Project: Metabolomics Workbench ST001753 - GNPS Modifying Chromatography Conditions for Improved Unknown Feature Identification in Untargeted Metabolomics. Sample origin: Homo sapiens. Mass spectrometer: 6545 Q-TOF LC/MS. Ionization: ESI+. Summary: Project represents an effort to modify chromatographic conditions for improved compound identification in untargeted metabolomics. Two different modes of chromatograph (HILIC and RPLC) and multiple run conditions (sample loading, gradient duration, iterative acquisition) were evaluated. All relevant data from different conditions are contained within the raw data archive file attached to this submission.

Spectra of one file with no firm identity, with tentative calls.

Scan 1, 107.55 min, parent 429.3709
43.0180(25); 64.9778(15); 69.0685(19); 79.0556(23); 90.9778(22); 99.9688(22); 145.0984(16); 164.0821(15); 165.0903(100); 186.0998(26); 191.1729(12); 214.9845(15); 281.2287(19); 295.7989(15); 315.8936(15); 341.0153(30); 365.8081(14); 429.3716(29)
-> The ion is C29H49O2+. Some main peaks are unassigned, so the spectrum may be mixed.

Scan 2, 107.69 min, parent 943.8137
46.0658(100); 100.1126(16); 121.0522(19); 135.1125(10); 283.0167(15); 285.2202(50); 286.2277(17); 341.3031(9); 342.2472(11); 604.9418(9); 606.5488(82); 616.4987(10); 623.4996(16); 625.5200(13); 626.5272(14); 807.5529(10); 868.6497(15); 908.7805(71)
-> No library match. No confident formula. Neutral losses: H2O + NH3 to 908.7805. Fragments with one fitting formula: 135.1125 C5H15N2O2+, 100.1126 C6H14N+, 46.0658 C2H8N+.

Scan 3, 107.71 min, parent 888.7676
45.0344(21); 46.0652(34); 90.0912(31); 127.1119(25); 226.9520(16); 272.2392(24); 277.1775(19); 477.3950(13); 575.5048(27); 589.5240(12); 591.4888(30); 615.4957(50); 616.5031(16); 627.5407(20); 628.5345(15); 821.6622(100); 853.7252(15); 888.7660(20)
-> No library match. No confident formula. Fragments with one fitting formula: 127.1119 C8H15O+, 90.0912 C4H12NO+, 46.0652 C2H8N+.

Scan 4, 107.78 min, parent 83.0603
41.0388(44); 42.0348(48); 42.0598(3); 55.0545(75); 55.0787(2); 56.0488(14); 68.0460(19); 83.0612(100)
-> The ion is C4H7N2+.

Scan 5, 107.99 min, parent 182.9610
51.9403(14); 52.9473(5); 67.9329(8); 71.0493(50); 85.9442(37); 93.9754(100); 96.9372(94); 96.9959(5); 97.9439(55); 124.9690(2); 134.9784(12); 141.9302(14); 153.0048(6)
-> Likely inorganic or metal-containing ion. Estimated probability 0.80.

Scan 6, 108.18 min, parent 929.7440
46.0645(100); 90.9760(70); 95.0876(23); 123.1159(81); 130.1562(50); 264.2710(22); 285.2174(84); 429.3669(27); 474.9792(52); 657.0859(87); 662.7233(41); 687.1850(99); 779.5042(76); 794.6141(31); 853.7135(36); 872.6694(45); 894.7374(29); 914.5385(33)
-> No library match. No confident formula. Fragments with one fitting formula: 123.1159 C9H15+, 46.0645 C2H8N+.

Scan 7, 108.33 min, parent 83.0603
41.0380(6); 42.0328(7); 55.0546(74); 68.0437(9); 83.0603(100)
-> The ion is C4H7N2+.

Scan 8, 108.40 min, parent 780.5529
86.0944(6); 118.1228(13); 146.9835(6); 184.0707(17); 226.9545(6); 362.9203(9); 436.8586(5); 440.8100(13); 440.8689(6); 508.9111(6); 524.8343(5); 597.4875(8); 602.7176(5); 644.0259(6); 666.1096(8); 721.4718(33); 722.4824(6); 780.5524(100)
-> Tentative composition C44H79NO8P+.

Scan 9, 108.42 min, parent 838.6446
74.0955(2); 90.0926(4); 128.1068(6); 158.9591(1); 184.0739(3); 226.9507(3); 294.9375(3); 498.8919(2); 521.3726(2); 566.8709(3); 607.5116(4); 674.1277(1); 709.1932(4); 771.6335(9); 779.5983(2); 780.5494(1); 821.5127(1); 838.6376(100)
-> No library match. No confident formula. Fragments with one fitting formula: 128.1068 C7H14NO+, 74.0955 C4H12N+.

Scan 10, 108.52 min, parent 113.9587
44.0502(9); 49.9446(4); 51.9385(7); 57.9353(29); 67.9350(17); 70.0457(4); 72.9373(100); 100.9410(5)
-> Likely inorganic or metal-containing ion. Estimated probability 0.80.

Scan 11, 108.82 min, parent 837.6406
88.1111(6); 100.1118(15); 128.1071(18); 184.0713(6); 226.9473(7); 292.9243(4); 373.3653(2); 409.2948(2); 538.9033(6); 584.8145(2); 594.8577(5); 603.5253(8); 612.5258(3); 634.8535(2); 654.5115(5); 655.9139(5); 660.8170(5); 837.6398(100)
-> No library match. No confident formula. Fragments with one fitting formula: 128.1071 C7H14NO+, 100.1118 C6H14N+.

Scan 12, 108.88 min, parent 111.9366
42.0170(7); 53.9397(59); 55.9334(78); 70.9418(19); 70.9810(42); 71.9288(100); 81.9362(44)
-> Likely inorganic or metal-containing ion. Estimated probability 0.80.

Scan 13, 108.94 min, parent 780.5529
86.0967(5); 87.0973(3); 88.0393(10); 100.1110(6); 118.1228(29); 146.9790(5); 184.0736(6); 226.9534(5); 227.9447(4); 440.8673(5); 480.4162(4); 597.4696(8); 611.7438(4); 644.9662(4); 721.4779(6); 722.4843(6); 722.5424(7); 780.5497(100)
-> Likely the lipid PC 36:4;O (C44H80NO9P, [M+H-H2O]+). Estimated probability 0.74.
Peak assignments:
  780.5497: C44H79NO8P+ (precursor)
  722.4843: C41H71O8P+•
  721.4779: C41H70O8P+ (loss of C3H9N)
  480.4162: C26H59NO4P+
  184.0736: C5H15NO4P+
  118.1228: C6H16NO+
  100.1110: C6H14N+
  88.0393: C3H6NO2+
  86.0967: C5H12N+

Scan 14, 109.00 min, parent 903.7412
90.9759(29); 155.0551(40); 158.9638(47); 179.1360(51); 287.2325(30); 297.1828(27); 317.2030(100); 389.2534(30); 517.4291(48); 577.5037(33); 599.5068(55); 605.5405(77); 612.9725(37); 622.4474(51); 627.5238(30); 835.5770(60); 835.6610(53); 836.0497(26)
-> Tentative composition C59H99O6+.

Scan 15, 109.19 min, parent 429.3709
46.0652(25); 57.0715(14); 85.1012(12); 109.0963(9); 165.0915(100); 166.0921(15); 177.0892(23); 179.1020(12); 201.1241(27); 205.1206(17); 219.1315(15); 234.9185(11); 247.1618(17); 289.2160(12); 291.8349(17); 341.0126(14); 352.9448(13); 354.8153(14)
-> The ion is C29H49O2+. Some main peaks are unassigned, so the spectrum may be mixed.

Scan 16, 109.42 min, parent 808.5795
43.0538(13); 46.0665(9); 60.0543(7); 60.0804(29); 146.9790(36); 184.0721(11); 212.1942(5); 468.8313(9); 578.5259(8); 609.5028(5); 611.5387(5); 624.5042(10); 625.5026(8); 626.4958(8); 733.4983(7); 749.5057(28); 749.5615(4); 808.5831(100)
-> Tentative composition C44H84NNaO8P+. Class: Glycerophospholipids. Estimated probability 0.57.
Peak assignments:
  808.5831: C44H84NNaO8P+ (precursor)
  749.5057: C41H75NaO8P+ (loss of C3H9N)
  60.0804: C3H10N+
  43.0538: C3H7+

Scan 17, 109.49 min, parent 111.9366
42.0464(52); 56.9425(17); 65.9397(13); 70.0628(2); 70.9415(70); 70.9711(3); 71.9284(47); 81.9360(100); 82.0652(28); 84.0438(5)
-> Likely inorganic or metal-containing ion. Estimated probability 0.65.

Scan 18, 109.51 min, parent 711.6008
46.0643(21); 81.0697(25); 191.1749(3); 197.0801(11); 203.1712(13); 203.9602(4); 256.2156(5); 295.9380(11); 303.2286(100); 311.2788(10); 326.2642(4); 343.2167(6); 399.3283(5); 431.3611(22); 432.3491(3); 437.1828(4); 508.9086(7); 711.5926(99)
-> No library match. No confident formula. Fragments with one fitting formula: 81.0697 C6H9+, 46.0643 C2H8N+.

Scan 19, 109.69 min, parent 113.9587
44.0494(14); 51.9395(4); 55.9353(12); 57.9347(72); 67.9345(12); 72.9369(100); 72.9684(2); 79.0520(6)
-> Likely inorganic or metal-containing ion. Estimated probability 0.80.

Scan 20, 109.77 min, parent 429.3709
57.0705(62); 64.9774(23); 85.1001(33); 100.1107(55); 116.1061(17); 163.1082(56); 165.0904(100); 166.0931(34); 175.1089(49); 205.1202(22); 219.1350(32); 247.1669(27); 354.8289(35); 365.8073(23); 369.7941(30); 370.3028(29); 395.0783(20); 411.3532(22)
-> Tentative composition C29H49O2+. Some main peaks are unassigned, so the spectrum may be mixed.

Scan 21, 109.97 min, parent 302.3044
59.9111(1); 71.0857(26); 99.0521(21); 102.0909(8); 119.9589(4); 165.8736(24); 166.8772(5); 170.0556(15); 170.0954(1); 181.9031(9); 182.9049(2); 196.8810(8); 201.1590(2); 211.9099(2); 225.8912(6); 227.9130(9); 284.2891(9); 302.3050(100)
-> The ion is C18H40NO2+.

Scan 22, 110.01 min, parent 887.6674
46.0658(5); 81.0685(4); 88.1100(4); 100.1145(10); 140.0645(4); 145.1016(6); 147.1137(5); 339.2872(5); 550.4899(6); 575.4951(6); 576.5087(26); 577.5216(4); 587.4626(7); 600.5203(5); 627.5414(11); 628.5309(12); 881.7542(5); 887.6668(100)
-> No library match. No confident formula. Fragments with one fitting formula: 145.1016 C11H13+, 46.0658 C2H8N+.

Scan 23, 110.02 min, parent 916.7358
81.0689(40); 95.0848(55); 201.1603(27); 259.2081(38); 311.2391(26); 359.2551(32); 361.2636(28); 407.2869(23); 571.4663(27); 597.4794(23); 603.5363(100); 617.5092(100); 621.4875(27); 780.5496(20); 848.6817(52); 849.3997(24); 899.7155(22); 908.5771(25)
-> Tentative composition C59H98NO6+.

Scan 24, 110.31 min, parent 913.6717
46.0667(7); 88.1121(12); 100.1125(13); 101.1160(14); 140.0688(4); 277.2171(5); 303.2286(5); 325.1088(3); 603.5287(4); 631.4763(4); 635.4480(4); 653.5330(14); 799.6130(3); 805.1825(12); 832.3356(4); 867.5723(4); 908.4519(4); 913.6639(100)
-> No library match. No confident formula. Fragments with one fitting formula: 100.1125 C6H14N+, 88.1121 C5H14N+.

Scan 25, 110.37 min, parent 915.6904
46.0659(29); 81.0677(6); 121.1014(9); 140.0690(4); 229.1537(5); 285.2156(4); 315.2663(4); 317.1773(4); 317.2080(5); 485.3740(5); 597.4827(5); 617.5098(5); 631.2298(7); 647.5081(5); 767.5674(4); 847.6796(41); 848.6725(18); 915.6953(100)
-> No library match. No confident formula. Fragments with one fitting formula: 121.1014 C9H13+, 46.0659 C2H8N+.
